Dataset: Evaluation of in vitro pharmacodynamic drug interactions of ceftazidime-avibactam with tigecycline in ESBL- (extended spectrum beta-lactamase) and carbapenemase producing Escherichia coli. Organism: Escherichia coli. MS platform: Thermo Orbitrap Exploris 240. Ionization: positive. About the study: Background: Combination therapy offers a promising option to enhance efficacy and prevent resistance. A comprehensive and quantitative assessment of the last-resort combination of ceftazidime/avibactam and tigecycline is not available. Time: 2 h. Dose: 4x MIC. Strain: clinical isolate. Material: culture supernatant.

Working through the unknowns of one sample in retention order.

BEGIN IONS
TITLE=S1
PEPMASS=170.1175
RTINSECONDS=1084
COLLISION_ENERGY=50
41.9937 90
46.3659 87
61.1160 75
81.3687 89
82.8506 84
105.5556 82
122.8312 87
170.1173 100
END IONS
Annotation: Composition C9H16NO2+; not identified further. This scan alone may not settle the call. Much of the strong signal is not assigned to this ion.

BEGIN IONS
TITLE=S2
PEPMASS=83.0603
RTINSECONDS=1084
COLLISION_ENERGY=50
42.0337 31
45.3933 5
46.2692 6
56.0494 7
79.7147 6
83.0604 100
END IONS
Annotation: Composition C4H7N2+; not identified further.
Assigned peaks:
83.0604 = C4H7N2+ precursor
56.0494 = C3H6N+ (HCN lost)
42.0337 = C2H4N+ (C2H3N lost)

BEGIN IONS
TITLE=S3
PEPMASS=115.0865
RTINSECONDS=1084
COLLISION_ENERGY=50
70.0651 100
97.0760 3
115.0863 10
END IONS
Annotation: Composition C5H11N2O+; not identified further. Class: Carboxylic acids and derivatives.
Assigned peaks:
115.0863 = C5H11N2O+ precursor
70.0651 = C4H8N+ (CH3NO lost)
Structure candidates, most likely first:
3-aminopiperidin-2-one, NC1CCCNC1=O as [M+H]+: 0.27
Ornithine, NCCCC(N)C(=O)O as [M+H-H2O]+: 0.27
prolinamide, NC(=O)C1CCCN1 as [M+H]+: 0.07
other: 0.39

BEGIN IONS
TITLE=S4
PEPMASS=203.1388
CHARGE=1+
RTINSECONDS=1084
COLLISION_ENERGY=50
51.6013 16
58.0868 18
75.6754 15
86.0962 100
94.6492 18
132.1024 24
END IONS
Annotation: C9H19N2O3+; most likely C9H18N2O3 as [M+H]+. No structure assigned. Class: Carboxylic acids and derivatives.
Assigned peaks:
132.1024 = C6H14NO2+ (C3H5NO lost)
86.0962 = C5H12N+
Structure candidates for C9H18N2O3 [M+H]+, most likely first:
Ala-Leu, CC(C)CC(NC(=O)C(C)N)C(=O)O: 0.37
Ala-Ile, CCC(C)C(NC(=O)C(C)N)C(=O)O: 0.07
Leu-ala, CC(C)CC(N)C(=O)NC(C)C(=O)O: 0.06
other: 0.50

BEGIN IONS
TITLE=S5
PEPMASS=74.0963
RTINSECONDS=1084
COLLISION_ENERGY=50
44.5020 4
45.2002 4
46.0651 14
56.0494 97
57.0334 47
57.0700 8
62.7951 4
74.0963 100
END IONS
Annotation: C4H12N+; most likely C4H11N as [M+H]+. No structure assigned. The spectrum may be mixed.

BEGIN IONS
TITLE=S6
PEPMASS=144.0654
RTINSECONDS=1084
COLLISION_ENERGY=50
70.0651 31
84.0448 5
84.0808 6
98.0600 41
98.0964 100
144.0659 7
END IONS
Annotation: C6H10NO3+; most likely C6H9NO3 as [M+H]+. No structure assigned. Much of the strong signal is not assigned to this ion. The spectrum may be mixed.

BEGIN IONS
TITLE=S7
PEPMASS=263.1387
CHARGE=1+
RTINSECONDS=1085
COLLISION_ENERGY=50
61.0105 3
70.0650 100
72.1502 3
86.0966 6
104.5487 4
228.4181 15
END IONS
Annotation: C14H19N2O3+; most likely C14H18N2O3 as [M+H]+. No structure assigned. This scan alone may not settle the call.
Assigned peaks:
86.0966 = C5H12N+
70.0650 = C4H8N+
Structure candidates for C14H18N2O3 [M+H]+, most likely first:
Prolylyphenylalanine, O=C(O)C(Cc1ccccc1)NC(=O)C1CCCN1: 0.30
other: 0.70

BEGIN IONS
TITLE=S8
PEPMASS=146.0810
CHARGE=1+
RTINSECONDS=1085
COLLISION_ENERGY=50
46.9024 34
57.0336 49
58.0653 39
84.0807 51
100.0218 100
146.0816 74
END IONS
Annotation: Tentative composition C6H12NO3+.
Assigned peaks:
146.0816 = C6H12NO3+ precursor
84.0807 = C5H10N+ (CH2O3 lost)
58.0653 = C3H8N+ (C3H4O3 lost)
57.0336 = C3H5O+ (C3H7NO2 lost)

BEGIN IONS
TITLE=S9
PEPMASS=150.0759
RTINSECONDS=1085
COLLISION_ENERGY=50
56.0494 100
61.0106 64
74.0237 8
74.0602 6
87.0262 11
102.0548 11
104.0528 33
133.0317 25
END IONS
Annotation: C5H12NO4+; most likely C5H11NO4 as [M+H]+. No structure assigned. Much of the strong signal is not assigned to this ion. The spectrum may be mixed.

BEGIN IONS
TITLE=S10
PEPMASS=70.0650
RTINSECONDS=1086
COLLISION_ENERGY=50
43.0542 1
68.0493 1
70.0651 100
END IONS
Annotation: Composition C4H8N+; not identified further.
Assigned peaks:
70.0651 = C4H8N+ precursor
43.0542 = C3H7+ (HCN lost)

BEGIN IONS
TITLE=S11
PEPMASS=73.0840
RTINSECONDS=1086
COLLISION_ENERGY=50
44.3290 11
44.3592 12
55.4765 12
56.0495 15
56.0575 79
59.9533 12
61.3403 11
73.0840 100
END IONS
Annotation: Composition C4H10N+; not identified further. What was isolated is the M+1 isotope of that ion.

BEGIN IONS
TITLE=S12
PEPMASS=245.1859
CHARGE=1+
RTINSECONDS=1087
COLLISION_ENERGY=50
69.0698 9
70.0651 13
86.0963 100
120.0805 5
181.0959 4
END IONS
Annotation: Tentatively H-Leu-Ile-OH, CCC(C)C(NC(=O)C(N)CC(C)C)C(=O)O or a related isomer (C12H24N2O3, [M+H]+). Class: Carboxylic acids and derivatives.
Assigned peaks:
120.0805 = C8H10N+
86.0963 = C5H12N+
70.0651 = C4H8N+
69.0698 = C5H9+

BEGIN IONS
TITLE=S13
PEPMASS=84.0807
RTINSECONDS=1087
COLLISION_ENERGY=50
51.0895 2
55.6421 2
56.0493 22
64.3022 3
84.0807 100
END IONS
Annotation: C5H10N+; most likely C5H9N as [M+H]+. No structure assigned. This scan alone may not settle the call.
Assigned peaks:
84.0807 = C5H10N+ precursor
56.0493 = C3H6N+ (C2H4 lost)

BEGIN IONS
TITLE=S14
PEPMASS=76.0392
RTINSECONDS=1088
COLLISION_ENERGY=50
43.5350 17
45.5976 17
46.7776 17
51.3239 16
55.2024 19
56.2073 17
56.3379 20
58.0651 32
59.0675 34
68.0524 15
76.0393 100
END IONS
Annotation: Tentative composition C2H6NO2+. Much of the strong signal is not assigned to this ion.

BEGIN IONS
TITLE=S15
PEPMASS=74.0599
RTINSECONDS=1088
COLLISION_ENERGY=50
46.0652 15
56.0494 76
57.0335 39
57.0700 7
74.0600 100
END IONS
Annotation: C3H8NO+; most likely C3H7NO as [M+H]+. No structure assigned.
Assigned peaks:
74.0600 = C3H8NO+ precursor
57.0335 = C3H5O+ (NH3 lost)
56.0494 = C3H6N+ (H2O lost)
46.0652 = C2H8N+ (CO lost)
Structure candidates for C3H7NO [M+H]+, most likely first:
Aminoacetone, CC(=O)CN: 0.39
Propanamide, CCC(N)=O: 0.09
2-aminoprop-2-en-1-ol, C=C(N)CO: 0.03
other: 0.49

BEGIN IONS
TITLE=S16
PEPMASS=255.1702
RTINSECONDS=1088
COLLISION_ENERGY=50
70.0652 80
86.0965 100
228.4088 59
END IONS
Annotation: Tentative composition C13H23N2O3+.
Assigned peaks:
86.0965 = C5H12N+
70.0652 = C4H8N+

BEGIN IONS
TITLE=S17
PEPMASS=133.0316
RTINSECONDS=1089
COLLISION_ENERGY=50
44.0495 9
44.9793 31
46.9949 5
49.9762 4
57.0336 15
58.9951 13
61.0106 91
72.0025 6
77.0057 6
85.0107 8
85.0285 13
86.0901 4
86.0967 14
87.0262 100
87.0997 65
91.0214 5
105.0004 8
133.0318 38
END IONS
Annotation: Mass differences fit CH2O2 to 87.0262. By mass alone: 85.0285 C4H5O2+, 57.0336 C3H5O+. No formula scored well. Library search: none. The spectrum may be mixed.

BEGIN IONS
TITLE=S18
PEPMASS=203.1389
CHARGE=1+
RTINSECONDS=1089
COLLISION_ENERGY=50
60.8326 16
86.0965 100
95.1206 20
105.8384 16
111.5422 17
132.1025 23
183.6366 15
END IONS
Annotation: C9H19N2O3+; most likely C9H18N2O3 as [M+H]+. No structure assigned. Class: Carboxylic acids and derivatives.
Assigned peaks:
132.1025 = C6H14NO2+ (C3H5NO lost)
86.0965 = C5H12N+
Structure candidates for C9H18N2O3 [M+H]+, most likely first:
Ala-Leu, CC(C)CC(NC(=O)C(C)N)C(=O)O: 0.37
Ala-Ile, CCC(C)C(NC(=O)C(C)N)C(=O)O: 0.05
Leu-ala, CC(C)CC(N)C(=O)NC(C)C(=O)O: 0.04
other: 0.54

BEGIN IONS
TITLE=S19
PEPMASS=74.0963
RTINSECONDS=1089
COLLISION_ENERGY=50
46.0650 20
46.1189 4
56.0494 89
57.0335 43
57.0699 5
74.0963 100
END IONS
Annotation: C4H12N+; most likely C4H11N as [M+H]+. No structure assigned. The spectrum may be mixed.

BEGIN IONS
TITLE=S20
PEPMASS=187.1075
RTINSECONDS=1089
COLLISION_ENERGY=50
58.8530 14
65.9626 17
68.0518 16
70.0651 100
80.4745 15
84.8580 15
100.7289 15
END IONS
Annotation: C8H15N2O3+; most likely C8H14N2O3 as [M+H]+. No structure assigned.
Assigned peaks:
70.0651 = C4H8N+
Structure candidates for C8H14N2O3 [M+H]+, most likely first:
Methyl prolylglycinate, COC(=O)CNC(=O)C1CCCN1: 0.28
Alanyl-proline, CC(N)C(=O)N1CCCC1C(=O)O: 0.09
H-pro-ala-oh, CC(NC(=O)C1CCCN1)C(=O)O: 0.06
other: 0.57

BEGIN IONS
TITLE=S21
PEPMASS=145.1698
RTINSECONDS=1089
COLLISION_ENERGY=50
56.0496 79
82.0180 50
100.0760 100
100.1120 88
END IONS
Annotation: C8H21N2+; most likely C8H20N2 as [M+H]+. No structure assigned. Class: Organonitrogen compounds. The spectrum may be mixed.
Assigned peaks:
100.1120 = C6H14N+ (C2H7N lost)
56.0496 = C3H6N+ (C5H15N lost)
Structure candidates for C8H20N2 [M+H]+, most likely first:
1-N-butyl-1-N',1-N'-dimethylethane-1,1-diamine, CCCCNC(C)N(C)C: 0.07
1-N',1-N'-dimethyl-1-N-(2-methylpropyl)ethane-1,1-diamine, CC(C)CNC(C)N(C)C: 0.03
other: 0.90

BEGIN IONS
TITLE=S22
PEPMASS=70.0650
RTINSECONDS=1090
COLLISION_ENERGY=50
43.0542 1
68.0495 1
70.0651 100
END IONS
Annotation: Composition C4H8N+; not identified further.
Assigned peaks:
70.0651 = C4H8N+ precursor
43.0542 = C3H7+ (HCN lost)
